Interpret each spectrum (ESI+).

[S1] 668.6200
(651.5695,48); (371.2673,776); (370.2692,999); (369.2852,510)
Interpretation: Best ion formula, uncertain: C41H82NO5+. This scan alone may not settle the call. tR 1697 s.

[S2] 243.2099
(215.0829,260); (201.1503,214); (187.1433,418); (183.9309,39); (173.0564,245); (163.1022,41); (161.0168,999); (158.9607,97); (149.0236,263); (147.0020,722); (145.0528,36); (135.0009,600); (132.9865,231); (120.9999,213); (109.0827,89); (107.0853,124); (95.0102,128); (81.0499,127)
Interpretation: Composition C18H27+; not identified further. This scan alone may not settle the call. Some main peaks are unassigned, so the spectrum may be mixed. tR 1700 s.

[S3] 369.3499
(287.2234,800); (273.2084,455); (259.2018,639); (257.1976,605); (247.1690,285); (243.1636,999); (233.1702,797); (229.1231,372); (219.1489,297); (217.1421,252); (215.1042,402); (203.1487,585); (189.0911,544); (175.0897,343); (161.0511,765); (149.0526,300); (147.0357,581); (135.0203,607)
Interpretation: Composition C27H45+; not identified further. This scan alone may not settle the call. Some main peaks are unassigned, so the spectrum may be mixed. tR 1701 s.

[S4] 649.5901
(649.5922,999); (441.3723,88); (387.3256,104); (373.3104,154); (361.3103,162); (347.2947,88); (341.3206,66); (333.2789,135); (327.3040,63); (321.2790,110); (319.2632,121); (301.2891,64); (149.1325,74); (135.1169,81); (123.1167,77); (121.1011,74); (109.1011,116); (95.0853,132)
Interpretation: Best ion formula, uncertain: C45H77O2+. Confidence 0.77. tR 1701 s.
Fragment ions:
m/z 649.5922 C45H77O2+ precursor
m/z 441.3723 C30H49O2+
m/z 387.3256 C26H43O2+
m/z 373.3104 C25H41O2+
m/z 361.3103 C24H41O2+
m/z 347.2947 C23H39O2+
m/z 341.3206 C25H41+
m/z 333.2789 C22H37O2+
m/z 327.3040 C24H39+
m/z 321.2790 C21H37O2+
m/z 319.2632 C21H35O2+
m/z 301.2891 C22H37+
m/z 149.1325 C11H17+
m/z 135.1169 C10H15+
m/z 123.1167 C9H15+
m/z 121.1011 C9H13+
m/z 109.1011 C8H13+
m/z 95.0853 C7H11+

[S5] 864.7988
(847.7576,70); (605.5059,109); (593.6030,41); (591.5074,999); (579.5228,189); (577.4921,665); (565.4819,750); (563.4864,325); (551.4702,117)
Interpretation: Composition C54H106NO6+; not identified further. Some main peaks are unassigned, so the spectrum may be mixed. tR 1704 s.

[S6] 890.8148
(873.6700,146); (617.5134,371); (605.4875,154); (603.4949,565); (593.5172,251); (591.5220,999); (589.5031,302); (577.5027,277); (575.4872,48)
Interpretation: Best ion formula, uncertain: C56H108NO6+. tR 1704 s.

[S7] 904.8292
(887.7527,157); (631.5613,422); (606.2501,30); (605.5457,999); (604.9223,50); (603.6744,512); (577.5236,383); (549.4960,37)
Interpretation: Composition C57H110NO6+; not identified further. This scan alone may not settle the call. tR 1708 s.

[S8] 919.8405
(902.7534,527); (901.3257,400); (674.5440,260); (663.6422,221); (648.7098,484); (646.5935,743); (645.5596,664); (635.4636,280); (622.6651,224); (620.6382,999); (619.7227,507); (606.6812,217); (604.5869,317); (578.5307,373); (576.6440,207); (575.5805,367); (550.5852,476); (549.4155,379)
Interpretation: Best ion formula, uncertain: C57H111N2O6+. Another ion of the same compound would help confirm this. tR 1713 s.

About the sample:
Organism or sample type: Homo sapiens
Acquired on: LTQ Velos ETD
Run details: clinical group: undiagnosed disease network participant (proband or relative); method: LC-MS/MS lipidomics, positive mode; material: blood plasma
Data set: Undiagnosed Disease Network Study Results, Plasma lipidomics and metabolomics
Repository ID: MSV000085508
